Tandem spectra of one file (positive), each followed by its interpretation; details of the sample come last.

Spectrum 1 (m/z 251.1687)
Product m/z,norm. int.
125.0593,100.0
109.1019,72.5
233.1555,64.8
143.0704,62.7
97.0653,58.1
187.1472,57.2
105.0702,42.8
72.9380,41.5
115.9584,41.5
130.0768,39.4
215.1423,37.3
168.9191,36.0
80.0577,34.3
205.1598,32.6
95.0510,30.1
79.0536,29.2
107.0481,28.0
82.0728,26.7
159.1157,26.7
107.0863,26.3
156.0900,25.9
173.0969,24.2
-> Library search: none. Formula: undetermined. Neutral losses: H2O to 233.1555, CH2O2 to 205.1598. Retention time: 0.6 min.

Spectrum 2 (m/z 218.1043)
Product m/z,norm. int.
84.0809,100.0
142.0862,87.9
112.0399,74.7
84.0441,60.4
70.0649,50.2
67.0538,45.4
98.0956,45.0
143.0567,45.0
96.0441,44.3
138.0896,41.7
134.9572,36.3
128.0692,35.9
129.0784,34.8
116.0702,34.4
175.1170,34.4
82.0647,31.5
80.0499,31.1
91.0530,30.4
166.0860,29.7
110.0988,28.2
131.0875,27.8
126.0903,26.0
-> C9H16NO5+; most likely C9H15NO5 as [M+H]+. No structure assigned. (p = 0.73). Retention time: 0.7 min.
Assigned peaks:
- 67.0538 C5H7+
- 70.0649 C4H8N+
- 80.0499 C5H6N+
- 82.0647 C5H8N+
- 84.0441 C4H6NO+
- 84.0809 C5H10N+
- 91.0530 C7H7+
- 96.0441 C5H6NO+
- 98.0956 C6H12N+
- 112.0399 C5H6NO2+
- 116.0702 C5H10NO2+
- 126.0903 C7H12NO+ (loss of C2H4O4)
- 142.0862 C7H12NO2+ (loss of C2H4O3)

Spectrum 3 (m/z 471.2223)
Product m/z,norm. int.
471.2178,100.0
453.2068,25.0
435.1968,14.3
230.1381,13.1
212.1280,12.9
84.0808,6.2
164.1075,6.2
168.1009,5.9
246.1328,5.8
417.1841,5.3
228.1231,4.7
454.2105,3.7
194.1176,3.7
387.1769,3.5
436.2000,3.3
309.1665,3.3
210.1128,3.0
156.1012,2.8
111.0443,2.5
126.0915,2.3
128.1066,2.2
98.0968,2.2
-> Tentatively O=C(O)C(CCCCNCC(=O)C(O)C(O)C(O)CO)NCC(=O)C(O)C(O)C(O)CO or a related isomer (C18H34N2O12, [M+H]+). (p = 0.51). Retention time: 0.7 min.
Candidates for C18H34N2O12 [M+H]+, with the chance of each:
- 33% O=C(O)C(CCCCNCC(=O)C(O)C(O)C(O)CO)NCC(=O)C(O)C(O)C(O)CO
- 10% NC(CCCCNCC(=O)C(O)C(OC1OC(CO)C(O)C(O)C1O)C(O)CO)C(=O)O
- 3% NC(CCCCNCC1(O)OCC(O)C(OC2OC(CO)C(O)C(O)C2O)C1O)C(=O)O
- 54% something else
Assigned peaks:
- 84.0808 C5H10N+
- 98.0968 C6H12N+
- 111.0443 C6H7O2+
- 126.0915 C7H12NO+
- 128.1066 C7H14NO+
- 156.1012 C8H14NO2+
- 164.1075 C10H14NO+
- 168.1009 C9H14NO2+
- 194.1176 C11H16NO2+
- 210.1128 C11H16NO3+
- 212.1280 C11H18NO3+
- 228.1231 C11H18NO4+
- 230.1381 C11H20NO4+
- 246.1328 C11H20NO5+
- 309.1665 C12H25N2O7+
- 387.1769 C17H27N2O8+ (loss of CH8O4)
- 435.1968 C18H31N2O10+ (loss of 2 H2O)
- 453.2068 C18H33N2O11+ (loss of H2O)
- 471.2178 C18H35N2O12+ precursor

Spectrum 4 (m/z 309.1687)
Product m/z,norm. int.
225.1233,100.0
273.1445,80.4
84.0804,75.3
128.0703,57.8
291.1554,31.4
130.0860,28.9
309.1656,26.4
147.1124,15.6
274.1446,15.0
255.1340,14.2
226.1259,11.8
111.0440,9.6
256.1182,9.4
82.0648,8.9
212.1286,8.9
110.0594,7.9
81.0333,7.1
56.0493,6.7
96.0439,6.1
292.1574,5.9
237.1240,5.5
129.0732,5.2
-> Likely fructosyl-lysine, NC(CCCCNCC(=O)C(O)C(O)C(O)CO)C(=O)O (C12H24N2O7, [M+H]+). (p = 0.80). Retention time: 0.7 min.
Candidates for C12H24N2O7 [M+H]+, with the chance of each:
- 80% fructosyl-lysine, NC(CCCCNCC(=O)C(O)C(O)C(O)CO)C(=O)O
- 20% something else
Assigned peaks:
- 56.0493 C3H6N+
- 81.0333 C5H5O+
- 82.0648 C5H8N+
- 84.0804 C5H10N+
- 96.0439 C5H6NO+
- 110.0594 C6H8NO+
- 111.0440 C6H7O2+
- 128.0703 C6H10NO2+
- 130.0860 C6H12NO2+ (piece *CCCCC(N)C(=O)O)
- 147.1124 C6H15N2O2+ (piece *NCCCCC(N)C(=O)O)
- 212.1286 C11H18NO3+ (loss of CH7NO4)
- 225.1233 C11H17N2O3+ (loss of CH8O4)
- 237.1240 C12H17N2O3+ (loss of H8O4)
- 255.1340 C12H19N2O4+ (loss of 3 H2O)
- 256.1182 C12H18NO5+ (loss of 2 H2O + NH3)
- 273.1445 C12H21N2O5+ (loss of 2 H2O)
- 291.1554 C12H23N2O6+ (loss of H2O)
- 309.1656 C12H25N2O7+ precursor

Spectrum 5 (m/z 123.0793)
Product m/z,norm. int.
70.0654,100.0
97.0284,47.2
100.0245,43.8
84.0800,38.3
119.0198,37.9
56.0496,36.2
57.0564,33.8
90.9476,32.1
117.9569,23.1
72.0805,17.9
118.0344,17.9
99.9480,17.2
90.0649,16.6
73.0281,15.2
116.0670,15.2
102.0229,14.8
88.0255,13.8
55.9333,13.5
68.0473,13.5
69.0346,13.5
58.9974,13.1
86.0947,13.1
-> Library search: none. Formula: undetermined. Small ions: 56.0496 C3H6N+. Retention time: 0.7 min.

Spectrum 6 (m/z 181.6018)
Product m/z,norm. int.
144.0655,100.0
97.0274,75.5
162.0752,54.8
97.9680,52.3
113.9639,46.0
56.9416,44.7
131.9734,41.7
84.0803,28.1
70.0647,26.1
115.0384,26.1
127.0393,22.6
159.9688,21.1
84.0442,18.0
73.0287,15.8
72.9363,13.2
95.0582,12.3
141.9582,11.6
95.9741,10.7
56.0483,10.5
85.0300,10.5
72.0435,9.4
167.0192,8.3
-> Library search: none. Formula: undetermined. Retention time: 0.8 min.

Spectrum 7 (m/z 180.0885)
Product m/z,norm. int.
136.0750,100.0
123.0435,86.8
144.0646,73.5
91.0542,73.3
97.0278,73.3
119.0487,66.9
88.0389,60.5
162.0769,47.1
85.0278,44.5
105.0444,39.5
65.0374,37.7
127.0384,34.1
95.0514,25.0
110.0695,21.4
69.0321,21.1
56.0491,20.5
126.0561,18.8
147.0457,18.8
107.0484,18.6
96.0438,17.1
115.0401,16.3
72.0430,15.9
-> Tentative composition C6H14NO5+. Retention time: 0.8 min.

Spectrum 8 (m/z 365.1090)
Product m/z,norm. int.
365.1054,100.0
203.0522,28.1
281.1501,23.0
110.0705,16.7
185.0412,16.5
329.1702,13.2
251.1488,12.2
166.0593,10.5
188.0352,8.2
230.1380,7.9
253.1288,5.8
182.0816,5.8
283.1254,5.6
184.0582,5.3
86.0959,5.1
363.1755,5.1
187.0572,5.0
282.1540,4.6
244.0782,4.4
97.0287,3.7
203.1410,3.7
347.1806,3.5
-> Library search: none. Formula: undetermined. Neutral losses: C6H10O5 to 203.0522, C6H12O6 to 185.0412. Small ions: 110.0705 C5H8N3+, 97.0287 C5H5O2+, 86.0959 C5H12N+. Often a marker: 110.0705 (histidine immonium), 86.0959 (leucine or isoleucine immonium); isomers are possible. Retention time: 0.9 min.

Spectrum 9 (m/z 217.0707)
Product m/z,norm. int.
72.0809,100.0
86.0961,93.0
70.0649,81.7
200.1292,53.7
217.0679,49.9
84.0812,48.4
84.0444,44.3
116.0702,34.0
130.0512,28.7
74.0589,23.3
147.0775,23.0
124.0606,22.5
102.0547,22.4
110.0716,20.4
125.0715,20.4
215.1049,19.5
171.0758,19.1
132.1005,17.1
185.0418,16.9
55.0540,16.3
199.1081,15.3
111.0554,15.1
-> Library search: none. Formula: undetermined. Neutral losses: CH4O to 185.0418. Small ions: 171.0758 C7H11N2O3+, 125.0715 C6H9N2O+, 111.0554 C5H7N2O+, 84.0444 C4H6NO+, 74.0589 C3H8NO+, 70.0649 C4H8N+, 55.0540 C4H7+. Often a marker: 84.0444 (glutamate or glutamine fragment), 70.0649 (proline immonium); isomers are possible. Retention time: 0.9 min.

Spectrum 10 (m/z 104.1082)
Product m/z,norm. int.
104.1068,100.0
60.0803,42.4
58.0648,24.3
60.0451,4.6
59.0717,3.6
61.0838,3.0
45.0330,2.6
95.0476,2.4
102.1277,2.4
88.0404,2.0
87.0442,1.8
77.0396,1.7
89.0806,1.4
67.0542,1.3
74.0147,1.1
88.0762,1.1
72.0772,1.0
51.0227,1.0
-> Likely Choline, C[N+](C)(C)CCO (C5H14NO, [M]+). This scan alone may not settle the call. (p = 0.88). Retention time: 0.9 min.
Candidates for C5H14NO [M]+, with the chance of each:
- 88% Choline, C[N+](C)(C)CCO
- 12% something else
Assigned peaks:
- 45.0330 C2H5O+ (loss of C3H9N)
- 58.0648 C3H8N+ dimethyliminium
- 60.0451 C2H6NO+ (loss of C3H8)
- 60.0803 C3H10N+ protonated trimethylamine
- 104.1068 C5H14NO+ precursor

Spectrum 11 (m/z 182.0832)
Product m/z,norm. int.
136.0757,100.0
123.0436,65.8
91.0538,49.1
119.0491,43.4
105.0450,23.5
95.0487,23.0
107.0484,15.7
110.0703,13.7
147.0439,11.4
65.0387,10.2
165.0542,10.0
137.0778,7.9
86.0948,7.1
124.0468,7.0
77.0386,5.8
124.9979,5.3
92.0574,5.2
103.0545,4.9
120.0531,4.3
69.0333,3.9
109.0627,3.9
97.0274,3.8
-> Likely Tyrosine, NC(Cc1ccc(O)cc1)C(=O)O (C9H11NO3, [M+H]+). (p = 0.89). Retention time: 1.0 min.
Candidates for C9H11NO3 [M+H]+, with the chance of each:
- 89% Tyrosine, NC(Cc1ccc(O)cc1)C(=O)O
- 11% something else
Assigned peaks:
- 65.0387 C5H5+
- 77.0386 C6H5+ phenyl
- 91.0538 C7H7+ benzyl/tropylium
- 95.0487 C6H7O+ (piece *c1ccc(O)cc1)
- 103.0545 C8H7+ (loss of CH5NO3)
- 107.0484 C7H7O+ hydroxybenzyl
- 119.0491 C8H7O+ (loss of CH5NO2)
- 123.0436 C7H7O2+ (loss of C2H5NO)
- 136.0757 C8H10NO+ tyrosine immonium
- 147.0439 C9H7O2+ (loss of H2O + NH3)
- 165.0542 C9H9O3+ (loss of NH3)

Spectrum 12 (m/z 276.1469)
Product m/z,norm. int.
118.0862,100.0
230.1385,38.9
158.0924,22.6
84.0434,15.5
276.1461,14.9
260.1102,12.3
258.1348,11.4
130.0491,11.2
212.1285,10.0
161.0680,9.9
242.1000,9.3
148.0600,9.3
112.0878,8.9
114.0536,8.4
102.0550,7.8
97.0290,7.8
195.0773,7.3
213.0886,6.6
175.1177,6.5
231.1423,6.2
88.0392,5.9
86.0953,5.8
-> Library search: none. Ranked ion formulas (unconfirmed): C12H22NO6+ 0.89. If right, neutral C12H21NO6, [M+H]+. Under C12H22NO6+: fragments: 258.1348 C12H20NO5+, 230.1385 C11H20NO4+, 212.1285 C11H18NO3+, 148.0600 C5H10NO4+, 130.0491 C5H8NO3+, 118.0862 C5H12NO2+, 102.0550 C4H8NO2+, 97.0290 C5H5O2+, 88.0392 C3H6NO2+, 86.0953 C5H12N+, 84.0434 C4H6NO+. Neutral losses: H2O to 258.1348, CH2O2 to 230.1385. Retention time: 1.0 min.

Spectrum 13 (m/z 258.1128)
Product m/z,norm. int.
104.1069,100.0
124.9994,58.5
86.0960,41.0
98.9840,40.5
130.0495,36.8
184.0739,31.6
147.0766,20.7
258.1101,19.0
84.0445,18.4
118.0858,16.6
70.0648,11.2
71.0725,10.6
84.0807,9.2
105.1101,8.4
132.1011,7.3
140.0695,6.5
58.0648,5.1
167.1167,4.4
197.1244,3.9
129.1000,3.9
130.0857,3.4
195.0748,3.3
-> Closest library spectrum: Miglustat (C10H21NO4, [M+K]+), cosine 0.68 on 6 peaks; too weak to name it. Ranked ion formulas (unconfirmed): C8H21NO6P+ 0.37. Small ions: 118.0858 C5H12NO2+, 104.1069 C5H14NO+, 86.0960 C5H12N+, 84.0807 C5H10N+, 84.0445 C4H6NO+, 70.0648 C4H8N+, 58.0648 C3H8N+. Often a marker: 104.1069 (choline), 84.0445 (glutamate or glutamine fragment); isomers are possible. Retention time: 1.0 min.

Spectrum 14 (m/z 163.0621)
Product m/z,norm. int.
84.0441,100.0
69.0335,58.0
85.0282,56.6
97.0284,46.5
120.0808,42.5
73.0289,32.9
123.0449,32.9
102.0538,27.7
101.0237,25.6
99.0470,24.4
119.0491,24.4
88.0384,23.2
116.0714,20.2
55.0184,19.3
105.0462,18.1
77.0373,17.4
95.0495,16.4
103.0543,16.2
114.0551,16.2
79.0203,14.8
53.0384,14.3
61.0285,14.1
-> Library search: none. Formula: undetermined. Small ions: 123.0449 C7H7O2+, 114.0551 C5H8NO2+, 103.0543 C8H7+, 101.0237 C4H5O3+, 95.0495 C6H7O+, 85.0282 C4H5O2+, 84.0441 C4H6NO+, 73.0289 C3H5O2+, 61.0285 C2H5O2+, 55.0184 C3H3O+, 53.0384 C4H5+. Often a marker: 84.0441 (glutamate or glutamine fragment); isomers are possible. Retention time: 1.0 min.

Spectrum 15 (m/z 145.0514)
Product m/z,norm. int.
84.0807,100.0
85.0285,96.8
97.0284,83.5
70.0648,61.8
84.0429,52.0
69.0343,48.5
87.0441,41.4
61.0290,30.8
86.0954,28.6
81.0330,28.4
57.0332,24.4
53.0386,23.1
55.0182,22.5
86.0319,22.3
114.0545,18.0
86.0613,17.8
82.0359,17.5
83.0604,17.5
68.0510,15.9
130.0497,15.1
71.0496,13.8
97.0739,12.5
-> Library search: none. Formula: undetermined. Neutral losses: C2H4O2 to 85.0285, CH2O2 + H2O to 81.0330, C2H2O3 to 71.0496. Small ions: 87.0441 C4H7O2+, 85.0285 C4H5O2+, 84.0807 C5H10N+, 83.0604 C4H7N2+, 71.0496 C4H7O+, 70.0648 C4H8N+, 69.0343 C4H5O+, 61.0290 C2H5O2+, 55.0182 C3H3O+, 53.0386 C4H5+. Often a marker: 84.0807 (lysine or pipecolate immonium), 70.0648 (proline immonium); isomers are possible. Retention time: 1.0 min.

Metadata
Acquired on: Xevo G2 Q-Tof
Sample metadata: run type: medium control
Dataset: Stachybotrys at
